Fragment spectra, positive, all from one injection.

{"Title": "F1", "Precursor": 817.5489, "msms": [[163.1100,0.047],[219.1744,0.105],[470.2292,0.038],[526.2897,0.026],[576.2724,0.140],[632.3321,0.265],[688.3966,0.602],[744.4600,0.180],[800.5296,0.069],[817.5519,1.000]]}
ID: Best ion formula, uncertain: C48H73N4O7+. This scan alone may not settle the call. Estimated probability 0.69. Retention time: 309 s.
Peak assignments: 219.1744: C15H23O+; 526.2897: C29H40N3O6+; 576.2724: C32H38N3O7+; 632.3321: C36H46N3O7+; 688.3966: C40H54N3O7+; 744.4600: C44H62N3O7+; 817.5519: C48H73N4O7+ (precursor)

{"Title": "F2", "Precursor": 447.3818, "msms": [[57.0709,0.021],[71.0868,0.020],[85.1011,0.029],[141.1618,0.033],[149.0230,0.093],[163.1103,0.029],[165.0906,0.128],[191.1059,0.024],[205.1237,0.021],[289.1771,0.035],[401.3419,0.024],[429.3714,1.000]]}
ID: [M+H]+ of C29H50O3; a weak lead is Tocopherylquinone, CC1=C(C)C(=O)C(CCC(C)(O)CCCC(C)CCCC(C)CCCC(C)C)=C(C)C1=O or something close to it. Class: Prenol lipids. Estimated probability 0.57. Retention time: 333 s.
Candidates for C29H50O3 [M+H]+, with the chance of each: Tocopherylquinone, CC1=C(C)C(=O)C(CCC(C)(O)CCCC(C)CCCC(C)CCCC(C)C)=C(C)C1=O, p=57%; Cc1c(O)c(C)c2c(c1CO)OC(C)(CCCC(C)CCCC(C)CCCC(C)C)CC2, p=8%; Cc1c(C)c2c(c(C)c1O)CCC(C)(CCCC(C)CCCC(C)CCCC(C)(C)O)O2, p=7%; 13-hydroxy-alpha-tocopherol, Cc1c(C)c2c(c(C)c1O)CCC(C)(CCCC(C)CCCC(C)CCCC(C)CO)O2, p=3%; none of these, p=25%
Peak assignments: 165.0906: C10H13O2+; 429.3714: C29H49O2+

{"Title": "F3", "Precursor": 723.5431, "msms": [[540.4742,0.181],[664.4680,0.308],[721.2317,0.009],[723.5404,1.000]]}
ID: Tentatively the lipid SM 34:2;O2 (C39H77N2O6P, [M+Na]+). Estimated probability 0.55. Retention time: 318 s.
Peak assignments: 664.4680: C36H68NNaO6P+; 723.5404: C39H77N2NaO6P+ (precursor)

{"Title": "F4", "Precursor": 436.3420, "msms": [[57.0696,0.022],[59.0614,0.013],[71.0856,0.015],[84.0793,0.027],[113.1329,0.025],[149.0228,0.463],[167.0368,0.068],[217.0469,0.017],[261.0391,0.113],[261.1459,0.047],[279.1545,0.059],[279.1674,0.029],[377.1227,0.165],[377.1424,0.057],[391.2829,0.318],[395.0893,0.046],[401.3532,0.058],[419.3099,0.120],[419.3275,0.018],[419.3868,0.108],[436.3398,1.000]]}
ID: Composition C26H46NO4+; not identified further. This scan alone may not settle the call. Retention time: 333 s.

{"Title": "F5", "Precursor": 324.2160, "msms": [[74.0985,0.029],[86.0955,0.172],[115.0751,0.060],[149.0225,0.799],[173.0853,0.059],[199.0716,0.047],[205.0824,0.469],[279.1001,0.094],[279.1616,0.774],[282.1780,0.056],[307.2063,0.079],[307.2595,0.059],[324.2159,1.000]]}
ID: Composition C18H30NO4+; not identified further. This scan alone may not settle the call. Retention time: 307 s.

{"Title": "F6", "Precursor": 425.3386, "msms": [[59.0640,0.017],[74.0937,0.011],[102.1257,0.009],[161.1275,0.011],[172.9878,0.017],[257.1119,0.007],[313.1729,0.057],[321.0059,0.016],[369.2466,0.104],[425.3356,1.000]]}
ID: Best ion formula, uncertain: C24H45N2O4+. This ion alone may not settle the call. Retention time: 308 s.

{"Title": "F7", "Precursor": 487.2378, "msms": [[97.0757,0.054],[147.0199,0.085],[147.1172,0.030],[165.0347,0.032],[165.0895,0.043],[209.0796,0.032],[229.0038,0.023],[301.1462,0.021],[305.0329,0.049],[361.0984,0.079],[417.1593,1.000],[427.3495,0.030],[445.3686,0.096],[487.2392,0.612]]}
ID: Likely formula C24H40O6P2 ([M+H]+, ion C24H41O6P2+). Estimated probability 0.76. Retention time: 314 s.
Candidates for C24H40O6P2 [M+H]+, with the chance of each: CC(C)(C)COP1OCC2(CO1)COP(Oc1ccc(C(C)(C)C)cc1C(C)(C)C)OC2 (in silico), p=20%; none of these, p=80%
Peak assignments: 147.0199: C5H8O3P+; 305.0329: C11H15O6P2+; 417.1593: C19H31O6P2+; 487.2392: C24H41O6P2+ (precursor)

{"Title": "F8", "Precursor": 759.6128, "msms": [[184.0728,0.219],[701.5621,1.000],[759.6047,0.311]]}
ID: Best ion formula, uncertain: C44H85N2NaO4P+. This scan alone may not settle the call. Estimated probability 0.71. Retention time: 320 s.
Peak assignments: 701.5621: C42H79NaO4P+; 759.6047: C44H85N2NaO4P+ (precursor)

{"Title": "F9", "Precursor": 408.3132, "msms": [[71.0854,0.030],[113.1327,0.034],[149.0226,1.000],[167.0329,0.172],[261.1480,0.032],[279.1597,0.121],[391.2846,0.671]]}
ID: Likely formula C24H38O4 ([M+NH4]+, ion C24H42NO4+). Class: Benzene and substituted derivatives. Estimated probability 0.87. Retention time: 316 s.
Candidates for C24H38O4 [M+NH4]+, with the chance of each: Bis(2-ethylhexyl) terephthalate, CCCCC(CC)COC(=O)c1ccc(C(=O)OCC(CC)CCCC)cc1, p=30%; bis(2-ethylhexyl) benzene-1,3-dicarboxylate, CCCCC(CC)COC(=O)c1cccc(C(=O)OCC(CC)CCCC)c1, p=9%; dioctyl benzene-1,4-dicarboxylate, CCCCCCCCOC(=O)c1ccc(C(=O)OCCCCCCCC)cc1, p=6%; bis(6-methylheptyl) benzene-1,3-dicarboxylate, CC(C)CCCCCOC(=O)c1cccc(C(=O)OCCCCCC(C)C)c1, p=4%; dioctyl benzene-1,3-dicarboxylate, CCCCCCCCOC(=O)c1cccc(C(=O)OCCCCCCCC)c1, p=4%; none of these, p=47%
Peak assignments: 149.0226: C8H5O3+; 167.0329: C8H7O4+; 279.1597: C16H23O4+; 391.2846: C24H39O4+

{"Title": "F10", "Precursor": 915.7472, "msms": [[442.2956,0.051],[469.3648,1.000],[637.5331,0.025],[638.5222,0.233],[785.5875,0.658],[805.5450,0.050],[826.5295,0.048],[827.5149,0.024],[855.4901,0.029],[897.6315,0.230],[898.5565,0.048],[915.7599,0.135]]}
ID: Best ion formula, uncertain: C58H100NaO6+. This scan alone may not settle the call. Estimated probability 0.75. Retention time: 335 s.

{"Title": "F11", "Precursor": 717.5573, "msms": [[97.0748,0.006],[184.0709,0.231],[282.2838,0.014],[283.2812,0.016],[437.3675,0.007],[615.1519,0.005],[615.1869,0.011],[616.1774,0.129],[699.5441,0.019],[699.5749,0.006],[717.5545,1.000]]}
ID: Best ion formula, uncertain: C39H78N2O7P+. This ion alone may not settle the call. Retention time: 307 s.

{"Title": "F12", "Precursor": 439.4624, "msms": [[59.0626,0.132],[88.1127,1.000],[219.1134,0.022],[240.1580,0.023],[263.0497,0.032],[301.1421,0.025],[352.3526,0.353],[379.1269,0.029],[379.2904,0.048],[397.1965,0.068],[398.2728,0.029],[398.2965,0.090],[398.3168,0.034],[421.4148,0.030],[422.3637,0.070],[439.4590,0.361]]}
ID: Composition C28H59N2O+; not identified further. This scan alone may not settle the call. Estimated probability 0.93. Retention time: 313 s.
Peak assignments: 88.1127: C5H14N+; 439.4590: C28H59N2O+ (precursor)

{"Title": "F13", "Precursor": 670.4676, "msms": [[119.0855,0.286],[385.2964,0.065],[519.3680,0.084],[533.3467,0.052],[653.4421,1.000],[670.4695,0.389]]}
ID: Likely formula C40H60O7 ([M+NH4]+, ion C40H64NO7+). Estimated probability 0.78. Retention time: 325 s.
Candidates for C40H60O7 [M+NH4]+, with the chance of each: CCCCCCCCCCCCCCCCCC(=O)OCC(O)C1OC(c2ccc(C)cc2)OC2COC(c3ccc(C)cc3)OC21, p=30%; CCCCCCCCCCCCCCCCCC(=O)OCC(O)C1OC(c2ccc(C)c(C)c2)OC2COC(c3ccccc3)OC21 (in silico), p=3%; CCCCCCCCCCCCCCCC(=O)OCC(O)C1OC(c2ccc(CC)cc2)OC2COC(c3ccc(CC)cc3)OC21 (in silico), p=3%; none of these, p=64%
Peak assignments: 119.0855: C9H11+; 519.3680: C31H51O6+; 533.3467: C31H49O7+; 653.4421: C40H61O7+; 670.4695: C40H64NO7+ (precursor)

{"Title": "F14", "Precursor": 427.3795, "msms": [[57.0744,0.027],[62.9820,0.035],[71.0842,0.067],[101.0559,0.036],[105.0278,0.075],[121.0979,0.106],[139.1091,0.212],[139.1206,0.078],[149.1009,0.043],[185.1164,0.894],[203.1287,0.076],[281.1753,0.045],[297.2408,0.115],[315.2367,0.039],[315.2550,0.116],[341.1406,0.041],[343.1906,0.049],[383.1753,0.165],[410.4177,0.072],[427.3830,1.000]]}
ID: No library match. Ranked ion formulas (unconfirmed): C26H51O4+ 0.10. Retention time: 335 s.

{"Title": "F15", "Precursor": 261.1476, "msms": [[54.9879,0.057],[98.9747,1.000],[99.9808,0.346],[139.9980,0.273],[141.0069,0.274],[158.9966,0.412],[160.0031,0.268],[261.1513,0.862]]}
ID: Best ion formula, uncertain: C16H21O3+. Possibly formed in the source. Retention time: 310 s.

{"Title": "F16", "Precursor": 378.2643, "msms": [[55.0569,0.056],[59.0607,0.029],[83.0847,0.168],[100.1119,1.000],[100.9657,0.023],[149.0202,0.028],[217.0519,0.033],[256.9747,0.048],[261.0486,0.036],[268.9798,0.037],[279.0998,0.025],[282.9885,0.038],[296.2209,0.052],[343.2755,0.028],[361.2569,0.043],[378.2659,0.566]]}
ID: Likely formula C22H35NO4 ([M+H]+, ion C22H36NO4+). Class: Benzene and substituted derivatives. This scan alone may not settle the call. Estimated probability 0.84. Retention time: 316 s.
Candidates for C22H35NO4 [M+H]+, with the chance of each: CCCCCCCCOC(=O)c1ccccc1C(=O)OCCN(CC)CC, p=14%; none of these, p=86%
Peak assignments: 83.0847: C6H11+; 100.1119: C6H14N+; 296.2209: C17H30NO3+; 378.2659: C22H36NO4+ (precursor)

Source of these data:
Source: Mus musculus
This injection: material: plasma; strain: C57BL/6; time: 24 weeks of age; treatment: control diet
Dataset: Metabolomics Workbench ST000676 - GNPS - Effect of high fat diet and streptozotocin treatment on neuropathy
